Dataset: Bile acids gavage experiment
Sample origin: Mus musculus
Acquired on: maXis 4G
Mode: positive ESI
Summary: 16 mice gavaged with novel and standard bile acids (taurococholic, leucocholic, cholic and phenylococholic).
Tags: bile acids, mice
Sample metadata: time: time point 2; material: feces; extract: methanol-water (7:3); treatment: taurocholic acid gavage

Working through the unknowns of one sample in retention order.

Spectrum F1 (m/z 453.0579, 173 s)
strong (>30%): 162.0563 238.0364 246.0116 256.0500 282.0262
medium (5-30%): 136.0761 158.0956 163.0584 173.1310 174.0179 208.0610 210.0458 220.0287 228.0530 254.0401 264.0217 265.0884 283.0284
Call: Formula candidates: C18H17N2O10S+, score 0.26. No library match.

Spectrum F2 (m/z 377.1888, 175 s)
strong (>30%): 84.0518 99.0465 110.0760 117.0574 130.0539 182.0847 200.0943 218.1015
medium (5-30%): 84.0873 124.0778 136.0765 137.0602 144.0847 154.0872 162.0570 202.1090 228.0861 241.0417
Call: By mass alone: 154.0872 C8H12NO2+. Formula: undetermined. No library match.

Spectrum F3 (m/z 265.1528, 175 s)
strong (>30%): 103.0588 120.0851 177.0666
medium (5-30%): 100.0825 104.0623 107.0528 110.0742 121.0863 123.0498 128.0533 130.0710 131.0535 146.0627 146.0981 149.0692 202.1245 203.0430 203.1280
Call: Ion C14H21N2O3+, likely [M+H]+ of C14H20N2O3; structure open. Much of the strong signal is not assigned to this ion.

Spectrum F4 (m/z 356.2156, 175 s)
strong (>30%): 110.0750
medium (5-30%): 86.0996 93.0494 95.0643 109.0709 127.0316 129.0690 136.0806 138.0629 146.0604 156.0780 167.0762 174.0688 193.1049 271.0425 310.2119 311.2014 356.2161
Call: Ion C17H30N3O5+, likely [M+H]+ of C17H29N3O5; structure open. Much of the strong signal is not assigned to this ion.

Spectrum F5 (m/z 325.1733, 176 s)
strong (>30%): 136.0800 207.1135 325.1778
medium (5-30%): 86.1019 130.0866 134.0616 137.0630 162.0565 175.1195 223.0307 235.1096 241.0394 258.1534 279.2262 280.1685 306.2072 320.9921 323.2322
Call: Best ion formula, uncertain: C16H25N2O5+. The call may need more than this one scan.

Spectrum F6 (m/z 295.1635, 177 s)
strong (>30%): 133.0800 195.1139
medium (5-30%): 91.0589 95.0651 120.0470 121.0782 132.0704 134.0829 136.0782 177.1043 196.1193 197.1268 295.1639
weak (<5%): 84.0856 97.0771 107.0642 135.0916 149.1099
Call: Ion C15H23N2O4+, likely [M+H]+ of C15H22N2O4; structure open.

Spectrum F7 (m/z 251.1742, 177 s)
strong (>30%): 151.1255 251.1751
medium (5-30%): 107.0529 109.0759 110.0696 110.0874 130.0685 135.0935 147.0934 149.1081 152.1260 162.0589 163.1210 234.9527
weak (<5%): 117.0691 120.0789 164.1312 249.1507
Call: Ion C14H23N2O2+, likely [M+H]+ of C14H22N2O2; structure open. Much of the strong signal is not assigned to this ion.

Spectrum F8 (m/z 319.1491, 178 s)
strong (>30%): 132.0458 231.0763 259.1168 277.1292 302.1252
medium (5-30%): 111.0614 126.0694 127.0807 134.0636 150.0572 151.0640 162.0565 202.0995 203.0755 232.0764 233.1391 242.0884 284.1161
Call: Ion C14H19N6O3+, likely [M+H]+ of C14H18N6O3; structure open. Estimated probability 0.76.
Peak assignments: 132.0458 = C8H6NO+ | 151.0640 = C8H9NO2+• | 231.0763 = C12H11N2O3+ | 232.0764 = C14H8N4+• | 233.1391 = C12H17N4O+ | 277.1292 = C13H17N4O3+ | 284.1161 = C14H14N5O2+ | 302.1252 = C14H16N5O3+

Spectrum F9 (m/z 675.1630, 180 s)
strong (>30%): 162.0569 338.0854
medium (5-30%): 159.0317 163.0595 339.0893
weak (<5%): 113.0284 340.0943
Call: Best ion formula, uncertain: C30H31N2O16+.

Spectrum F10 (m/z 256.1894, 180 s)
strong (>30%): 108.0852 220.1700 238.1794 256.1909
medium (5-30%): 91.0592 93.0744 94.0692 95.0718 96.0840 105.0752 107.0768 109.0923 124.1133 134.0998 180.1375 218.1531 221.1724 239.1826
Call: Ion C14H26NO3+, likely [M+H]+ of C14H25NO3; structure open. This scan alone may not settle the call. Estimated probability 0.71.
Peak assignments: 124.1133 = C8H14N+ | 180.1375 = C11H18NO+ | 220.1700 = C14H22NO+ | 238.1794 = C14H24NO2+ | 256.1909 = C14H26NO3+ precursor

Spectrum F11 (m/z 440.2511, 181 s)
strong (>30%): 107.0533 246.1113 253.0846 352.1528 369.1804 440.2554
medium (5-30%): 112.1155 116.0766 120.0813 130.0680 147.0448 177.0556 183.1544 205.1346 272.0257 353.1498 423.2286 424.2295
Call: Neutral losses: NH3 to 423.2286. By mass alone: 120.0813 C8H10N+. Formula: undetermined. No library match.

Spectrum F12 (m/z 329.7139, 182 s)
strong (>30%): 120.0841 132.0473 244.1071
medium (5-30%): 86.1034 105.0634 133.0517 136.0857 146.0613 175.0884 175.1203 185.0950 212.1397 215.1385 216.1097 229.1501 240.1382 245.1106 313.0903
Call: Formula: undetermined. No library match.

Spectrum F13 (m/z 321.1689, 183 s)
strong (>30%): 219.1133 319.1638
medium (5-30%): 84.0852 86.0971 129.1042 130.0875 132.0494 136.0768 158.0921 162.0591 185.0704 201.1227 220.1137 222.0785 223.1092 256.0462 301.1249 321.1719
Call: By mass alone: 136.0768 C8H10NO+, 130.0875 C6H12NO2+, 86.0971 C5H12N+. Formula: undetermined. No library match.

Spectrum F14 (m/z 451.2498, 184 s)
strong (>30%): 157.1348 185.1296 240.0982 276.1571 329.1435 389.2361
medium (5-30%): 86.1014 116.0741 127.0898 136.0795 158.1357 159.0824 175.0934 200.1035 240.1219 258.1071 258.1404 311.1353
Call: By mass alone: 157.1348 C8H17N2O+. Formula: undetermined. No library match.

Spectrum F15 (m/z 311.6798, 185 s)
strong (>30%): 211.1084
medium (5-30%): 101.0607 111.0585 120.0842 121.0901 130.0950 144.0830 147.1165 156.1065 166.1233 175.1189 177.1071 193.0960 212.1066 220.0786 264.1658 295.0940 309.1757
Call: By mass alone: 101.0607 C5H9O2+. Formula: undetermined. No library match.

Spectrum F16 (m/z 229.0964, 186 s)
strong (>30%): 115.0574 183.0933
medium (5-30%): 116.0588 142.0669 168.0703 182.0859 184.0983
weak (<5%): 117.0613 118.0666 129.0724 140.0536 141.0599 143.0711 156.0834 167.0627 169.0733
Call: Ion C13H13N2O2+, likely [M+H]+ of C13H12N2O2; structure open. This scan alone may not settle the call. Estimated probability 0.84.
Possible structures for C13H12N2O2 [M+H]+ (probability): CC1=NC(C(=O)O)Cc2c1[nH]c1ccccc21: 0.32 | CC1=NCC(C(=O)O)c2c1[nH]c1ccccc21: 0.04 | other: 0.64
Peak assignments: 183.0933 = C12H11N2+

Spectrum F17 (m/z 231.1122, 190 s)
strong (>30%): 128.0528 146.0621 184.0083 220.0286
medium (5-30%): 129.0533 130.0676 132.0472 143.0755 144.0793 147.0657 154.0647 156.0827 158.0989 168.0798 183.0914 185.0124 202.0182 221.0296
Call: Ion C13H15N2O2+, likely [M+H]+ of C13H14N2O2; structure open. Much of the strong signal is not assigned to this ion.

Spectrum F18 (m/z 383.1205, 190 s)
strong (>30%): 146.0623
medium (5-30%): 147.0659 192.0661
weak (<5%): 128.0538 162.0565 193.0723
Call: Composition C20H19N2O6+; not identified further. This ion alone may not settle the call. Much of the strong signal is not assigned to this ion.

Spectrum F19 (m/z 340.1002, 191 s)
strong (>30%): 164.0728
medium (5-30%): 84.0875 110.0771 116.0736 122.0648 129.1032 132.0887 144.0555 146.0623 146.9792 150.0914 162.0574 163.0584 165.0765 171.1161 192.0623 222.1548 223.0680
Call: Best ion formula, uncertain: C15H18NO8+. This scan alone may not settle the call. Much of the strong signal is not assigned to this ion.

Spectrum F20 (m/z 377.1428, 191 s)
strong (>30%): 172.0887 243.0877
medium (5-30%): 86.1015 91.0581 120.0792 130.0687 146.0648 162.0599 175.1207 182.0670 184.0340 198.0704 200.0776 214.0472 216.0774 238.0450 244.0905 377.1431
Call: [M+H]+ of C17H20N4O6; best candidate, uncertain: Riboflavin, Cc1cc2nc3c(=O)[nH]c(=O)nc-3n(CC(O)C(O)C(O)CO)c2cc1C. Likely class: Pteridines and derivatives. Estimated probability 0.60.
Possible structures for C17H20N4O6 [M+H]+ (probability): Riboflavin, Cc1cc2nc3c(=O)[nH]c(=O)nc-3n(CC(O)C(O)C(O)CO)c2cc1C: 0.60 | Cc1cc2nc(-c3nnco3)c(=O)n(CC(O)C(O)C(O)CO)c2cc1C: 0.10 | Cc1cc2nc3[nH]c(=O)n(CC(O)C(O)C(O)CO)c(=O)c3nc2cc1C: 0.08 | other: 0.22
Peak assignments: 172.0887 = C12H12O+• | 182.0670 = C5H12NO6+ | 214.0472 = C7H8N3O5+ | 216.0774 = C11H10N3O2+ | 238.0450 = C9H8N3O5+ | 377.1431 = C17H21N4O6+ precursor

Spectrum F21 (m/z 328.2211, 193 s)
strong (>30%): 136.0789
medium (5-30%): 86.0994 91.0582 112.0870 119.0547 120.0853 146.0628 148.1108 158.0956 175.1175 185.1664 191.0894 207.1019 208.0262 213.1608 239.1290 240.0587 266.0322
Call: Best ion formula, uncertain: C16H30N3O4+. The call may need more than this one scan. Much of the strong signal is not assigned to this ion.

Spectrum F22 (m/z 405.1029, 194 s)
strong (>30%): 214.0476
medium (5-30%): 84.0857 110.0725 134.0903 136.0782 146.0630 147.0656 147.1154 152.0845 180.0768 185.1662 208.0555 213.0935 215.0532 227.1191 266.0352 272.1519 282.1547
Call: [2M+Na]+ of C10H9NO3; best candidate, uncertain: (2-oxo-2,3-dihydro-1H-indol-3-yl)acetic acid, O=C(O)CC1C(O)=Nc2ccccc21. This ion alone may not settle the call. Estimated probability 0.53.
Peak assignments: 152.0845 = C9H12O2+• | 214.0476 = C10H9NNaO3+ | 227.1191 = C14H15N2O+

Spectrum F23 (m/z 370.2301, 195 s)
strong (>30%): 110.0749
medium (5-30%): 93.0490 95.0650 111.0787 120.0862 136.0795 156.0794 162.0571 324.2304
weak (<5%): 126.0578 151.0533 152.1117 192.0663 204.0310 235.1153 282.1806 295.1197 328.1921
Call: Best ion formula, uncertain: C18H32N3O5+. This scan alone may not settle the call. Much of the strong signal is not assigned to this ion.

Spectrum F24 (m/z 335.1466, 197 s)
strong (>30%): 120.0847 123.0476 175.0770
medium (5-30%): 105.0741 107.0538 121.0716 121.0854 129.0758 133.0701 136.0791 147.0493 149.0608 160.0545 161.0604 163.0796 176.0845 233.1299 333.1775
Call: Ion C18H23O6+, likely [M+H]+ of C18H22O6; structure open.

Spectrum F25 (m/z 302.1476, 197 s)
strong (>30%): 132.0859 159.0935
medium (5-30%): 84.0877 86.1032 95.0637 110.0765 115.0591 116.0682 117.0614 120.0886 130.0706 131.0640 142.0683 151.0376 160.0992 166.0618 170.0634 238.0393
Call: Best ion formula, uncertain: C16H20N3O3+. Much of the strong signal is not assigned to this ion.
